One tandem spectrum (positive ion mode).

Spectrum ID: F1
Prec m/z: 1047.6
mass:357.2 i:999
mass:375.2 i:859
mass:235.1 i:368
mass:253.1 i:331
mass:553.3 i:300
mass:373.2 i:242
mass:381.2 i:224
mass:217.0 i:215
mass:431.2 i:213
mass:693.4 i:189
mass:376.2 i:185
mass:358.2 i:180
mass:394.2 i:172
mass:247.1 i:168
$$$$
Tentatively Temsirolimus, COC1CC2CCC(C)C(O)(O2)C(=O)C(=O)N2CCCCC2C(=O)OC(C(C)CC2CCC(OC(=O)C(C)(CO)CO)C(OC)C2)CC(=O)C(C)C=C(C)C(O)C(OC)C(=O)C(C)CC(C)C=CC=CC=C1C (C56H87NO16, [M+NH4]+). It comes off at 6.2 min.

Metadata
Sample origin: Cyanobacteria
Instrument: maXis
Preparation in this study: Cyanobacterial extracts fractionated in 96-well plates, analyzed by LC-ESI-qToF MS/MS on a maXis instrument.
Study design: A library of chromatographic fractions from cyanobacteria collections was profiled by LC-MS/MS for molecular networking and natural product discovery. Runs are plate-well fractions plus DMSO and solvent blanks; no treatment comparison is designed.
Method: LC-ESI-qToF MS/MS, maXis
Dataset: Cyanobacteria
